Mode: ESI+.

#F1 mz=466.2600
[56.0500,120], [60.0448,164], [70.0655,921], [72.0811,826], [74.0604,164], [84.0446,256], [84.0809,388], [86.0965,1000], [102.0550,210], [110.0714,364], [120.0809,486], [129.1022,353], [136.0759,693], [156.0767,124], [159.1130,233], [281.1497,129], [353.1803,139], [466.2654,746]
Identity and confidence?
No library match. No confident formula. Low-mass fragments fit 159.1130 C7H15N2O2+, 156.0767 C6H10N3O2+, 136.0759 C8H10NO+, 120.0809 C8H10N+, 110.0714 C5H8N3+, 102.0550 C4H8NO2+, 86.0965 C5H12N+, 84.0809 C5H10N+, 84.0446 C4H6NO+, 74.0604 C3H8NO+, 72.0811 C4H10N+, 70.0655 C4H8N+, 60.0448 C2H6NO+, 56.0500 C3H6N+. Retention 2.4 min.

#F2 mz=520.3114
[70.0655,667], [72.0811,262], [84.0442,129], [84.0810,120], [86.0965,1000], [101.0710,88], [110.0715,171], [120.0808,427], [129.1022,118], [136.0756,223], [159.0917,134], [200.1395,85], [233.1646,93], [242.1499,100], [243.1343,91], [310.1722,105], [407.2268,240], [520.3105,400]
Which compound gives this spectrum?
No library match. No confident formula. Low-mass fragments fit 159.0917 C10H11N2+, 136.0756 C8H10NO+, 120.0808 C8H10N+, 110.0715 C5H8N3+, 101.0710 C4H9N2O+, 86.0965 C5H12N+, 84.0810 C5H10N+, 84.0442 C4H6NO+, 72.0811 C4H10N+, 70.0655 C4H8N+. Retention 3.3 min.

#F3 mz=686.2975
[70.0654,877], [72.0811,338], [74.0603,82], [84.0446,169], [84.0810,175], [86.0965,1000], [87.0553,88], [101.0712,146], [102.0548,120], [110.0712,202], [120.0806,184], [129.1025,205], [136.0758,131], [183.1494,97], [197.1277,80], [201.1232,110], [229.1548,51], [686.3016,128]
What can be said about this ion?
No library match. Candidate ion formulas, none certain: C27H48N3O17+ (score 0.27, explains 97%). Low-mass fragments fit 136.0758 C8H10NO+, 120.0806 C8H10N+, 110.0712 C5H8N3+, 102.0548 C4H8NO2+, 101.0712 C4H9N2O+, 87.0553 C3H7N2O+, 86.0965 C5H12N+, 84.0810 C5H10N+, 84.0446 C4H6NO+, 74.0603 C3H8NO+, 72.0811 C4H10N+, 70.0654 C4H8N+. Retention 3.2 min.

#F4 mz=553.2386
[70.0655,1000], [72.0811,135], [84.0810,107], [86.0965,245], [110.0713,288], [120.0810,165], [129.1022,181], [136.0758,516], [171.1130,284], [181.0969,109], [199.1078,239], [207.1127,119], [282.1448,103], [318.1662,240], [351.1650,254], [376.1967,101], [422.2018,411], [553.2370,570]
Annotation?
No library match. No confident formula. Low-mass fragments fit 171.1130 C8H15N2O2+, 136.0758 C8H10NO+, 120.0810 C8H10N+, 110.0713 C5H8N3+, 86.0965 C5H12N+, 84.0810 C5H10N+, 72.0811 C4H10N+, 70.0655 C4H8N+. Retention 2.3 min.

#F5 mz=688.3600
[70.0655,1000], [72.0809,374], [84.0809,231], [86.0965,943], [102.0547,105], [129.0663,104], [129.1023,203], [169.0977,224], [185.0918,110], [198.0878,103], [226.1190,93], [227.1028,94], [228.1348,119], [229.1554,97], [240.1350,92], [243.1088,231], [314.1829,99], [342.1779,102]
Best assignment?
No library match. Candidate ion formulas, none certain: C27H54N5O15+ (score 0.11, explains 100%). Low-mass fragments fit 169.0977 C8H13N2O2+, 129.0663 C5H9N2O2+, 102.0547 C4H8NO2+, 86.0965 C5H12N+, 84.0809 C5H10N+, 72.0809 C4H10N+, 70.0655 C4H8N+. Retention 2.2 min.

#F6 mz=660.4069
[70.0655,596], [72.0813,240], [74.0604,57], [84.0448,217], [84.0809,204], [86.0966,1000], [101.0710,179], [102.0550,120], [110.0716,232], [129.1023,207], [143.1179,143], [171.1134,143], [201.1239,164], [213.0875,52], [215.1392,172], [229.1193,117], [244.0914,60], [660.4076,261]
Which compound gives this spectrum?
Ion C31H55N7NaO7+, likely [M+Na]+ of C31H55N7O7; structure open. Another ion of the same compound would help confirm this. Retention 2.4 min.
Assigned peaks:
  70.0655 C4H8N+
  72.0813 C4H10N+
  74.0604 C3H8NO+
  84.0448 C4H6NO+
  84.0809 C5H10N+
  86.0966 C5H12N+
  101.0710 C4H9N2O+
  102.0550 C4H8NO2+
  110.0716 C5H8N3+
  143.1179 C7H15N2O+
  171.1134 C8H15N2O2+
  201.1239 C9H17N2O3+
  215.1392 C10H19N2O3+
  660.4076 C31H55N7NaO7+ (precursor)

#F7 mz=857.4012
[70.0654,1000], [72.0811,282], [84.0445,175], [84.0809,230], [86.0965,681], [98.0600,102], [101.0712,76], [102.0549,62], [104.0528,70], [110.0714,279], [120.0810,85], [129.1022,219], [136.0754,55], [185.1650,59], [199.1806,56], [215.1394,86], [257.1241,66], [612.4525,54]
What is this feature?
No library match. No confident formula. Low-mass fragments fit 120.0810 C8H10N+, 110.0714 C5H8N3+, 102.0549 C4H8NO2+, 101.0712 C4H9N2O+, 98.0600 C5H8NO+, 86.0965 C5H12N+, 84.0809 C5H10N+, 84.0445 C4H6NO+, 72.0811 C4H10N+, 70.0654 C4H8N+. Retention 3.1 min.

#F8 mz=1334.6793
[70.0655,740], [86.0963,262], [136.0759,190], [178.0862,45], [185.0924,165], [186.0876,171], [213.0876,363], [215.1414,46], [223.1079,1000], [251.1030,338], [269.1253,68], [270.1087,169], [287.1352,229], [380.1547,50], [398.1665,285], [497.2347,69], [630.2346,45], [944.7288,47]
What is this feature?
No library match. No confident formula. Low-mass fragments fit 136.0759 C8H10NO+, 86.0963 C5H12N+, 70.0655 C4H8N+. Retention 3.8 min.

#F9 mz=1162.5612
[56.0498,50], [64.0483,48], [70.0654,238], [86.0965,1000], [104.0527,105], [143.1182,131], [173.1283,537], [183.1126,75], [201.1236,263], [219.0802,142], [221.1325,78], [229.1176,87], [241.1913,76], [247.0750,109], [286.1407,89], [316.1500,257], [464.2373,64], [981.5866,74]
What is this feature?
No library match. No confident formula. Low-mass fragments fit 143.1182 C7H15N2O+, 86.0965 C5H12N+, 70.0654 C4H8N+, 56.0498 C3H6N+. Retention 3.8 min.

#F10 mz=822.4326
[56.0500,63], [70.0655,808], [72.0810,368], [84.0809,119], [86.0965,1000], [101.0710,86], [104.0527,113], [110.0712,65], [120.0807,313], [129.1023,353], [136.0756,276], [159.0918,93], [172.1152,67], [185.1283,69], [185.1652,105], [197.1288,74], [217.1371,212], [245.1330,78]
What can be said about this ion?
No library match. No confident formula. Low-mass fragments fit 159.0918 C10H11N2+, 136.0756 C8H10NO+, 120.0807 C8H10N+, 110.0712 C5H8N3+, 101.0710 C4H9N2O+, 86.0965 C5H12N+, 84.0809 C5H10N+, 72.0810 C4H10N+, 70.0655 C4H8N+, 56.0500 C3H6N+. Retention 3.8 min.

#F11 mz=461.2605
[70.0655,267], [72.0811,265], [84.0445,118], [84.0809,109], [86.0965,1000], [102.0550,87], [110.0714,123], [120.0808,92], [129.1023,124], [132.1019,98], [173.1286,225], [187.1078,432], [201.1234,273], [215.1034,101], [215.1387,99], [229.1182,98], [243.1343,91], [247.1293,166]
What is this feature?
Ion C20H37N4O8+, likely [M+H]+ of C20H36N4O8; structure open. Retention 2.4 min.
Assigned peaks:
  70.0655 C4H8N+
  72.0811 C4H10N+
  84.0445 C4H6NO+
  84.0809 C5H10N+
  86.0965 C5H12N+
  102.0550 C4H8NO2+
  110.0714 C5H8N3+
  120.0808 C8H10N+
  132.1019 C6H14NO2+
  173.1286 C8H17N2O2+
  187.1078 C8H15N2O3+
  201.1234 C9H17N2O3+
  215.1034 C9H15N2O4+
  215.1387 C10H19N2O3+
  229.1182 C10H17N2O4+
  243.1343 C11H19N2O4+
  247.1293 C10H19N2O5+

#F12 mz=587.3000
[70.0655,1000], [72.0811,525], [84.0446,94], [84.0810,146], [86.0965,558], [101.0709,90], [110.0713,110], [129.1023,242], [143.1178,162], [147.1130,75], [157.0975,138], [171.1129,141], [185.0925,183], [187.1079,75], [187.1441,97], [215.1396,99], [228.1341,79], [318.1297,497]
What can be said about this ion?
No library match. No confident formula. Low-mass fragments fit 171.1129 C8H15N2O2+, 157.0975 C7H13N2O2+, 147.1130 C6H15N2O2+, 143.1178 C7H15N2O+, 110.0713 C5H8N3+, 101.0709 C4H9N2O+, 86.0965 C5H12N+, 84.0810 C5H10N+, 84.0446 C4H6NO+, 72.0811 C4H10N+, 70.0655 C4H8N+. Retention 2.4 min.

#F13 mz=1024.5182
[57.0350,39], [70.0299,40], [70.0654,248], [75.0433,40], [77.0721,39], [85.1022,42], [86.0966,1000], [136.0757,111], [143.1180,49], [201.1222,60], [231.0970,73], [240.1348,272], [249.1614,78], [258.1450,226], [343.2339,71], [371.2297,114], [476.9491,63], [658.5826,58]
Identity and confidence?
Best ion formula, uncertain: C46H74N9O17+. Retention 3.1 min.
Assigned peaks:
  70.0654 C4H8N+
  86.0966 C5H12N+
  136.0757 C8H10NO+
  143.1180 C7H15N2O+
  231.0970 C9H15N2O5+
  240.1348 C11H18N3O3+
  258.1450 C11H20N3O4+
  343.2339 C16H31N4O4+

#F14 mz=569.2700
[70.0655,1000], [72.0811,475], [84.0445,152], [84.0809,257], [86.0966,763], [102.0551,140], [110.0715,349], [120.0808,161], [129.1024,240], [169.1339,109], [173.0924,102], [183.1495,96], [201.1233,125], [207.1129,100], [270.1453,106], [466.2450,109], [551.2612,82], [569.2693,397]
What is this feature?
Ion C26H38N6NaO7+, likely [M+Na]+ of C26H38N6O7; structure open. Another ion of the same compound would help confirm this. Retention 2.7 min.
Assigned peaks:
  70.0655 C4H8N+
  72.0811 C4H10N+
  84.0445 C4H6NO+
  84.0809 C5H10N+
  86.0966 C5H12N+
  102.0551 C4H8NO2+
  110.0715 C5H8N3+
  120.0808 C8H10N+
  169.1339 C9H17N2O+
  173.0924 C7H13N2O3+
  183.1495 C10H19N2O+
  201.1233 C9H17N2O3+
  207.1129 C11H15N2O2+
  270.1453 C12H20N3O4+
  466.2450 C25H32N5O4+
  551.2612 C26H36N6NaO6+
  569.2693 C26H38N6NaO7+ (precursor)

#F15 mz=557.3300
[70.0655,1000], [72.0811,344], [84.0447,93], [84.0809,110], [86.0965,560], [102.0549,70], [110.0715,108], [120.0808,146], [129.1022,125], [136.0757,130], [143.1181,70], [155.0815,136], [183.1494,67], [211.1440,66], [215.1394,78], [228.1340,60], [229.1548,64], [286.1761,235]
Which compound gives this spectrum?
Best ion formula, uncertain: C25H45N6O8+. The call may need more than this one scan. Retention 2.9 min.
Assigned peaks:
  70.0655 C4H8N+
  72.0811 C4H10N+
  84.0447 C4H6NO+
  84.0809 C5H10N+
  86.0965 C5H12N+
  102.0549 C4H8NO2+
  110.0715 C5H8N3+
  120.0808 C8H10N+
  136.0757 C8H10NO+
  143.1181 C7H15N2O+
  155.0815 C7H11N2O2+
  183.1494 C10H19N2O+
  211.1440 C11H19N2O2+
  215.1394 C10H19N2O3+
  228.1340 C10H18N3O3+
  229.1548 C11H21N2O3+
  286.1761 C13H24N3O4+

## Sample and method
Species: Mus musculus
Mass spectrometer: Q Exactive
Extract: methanol-water (1:1)
Method: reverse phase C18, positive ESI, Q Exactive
Material: jejunum
Dataset: ABX 3D Mouse Plates 1-16
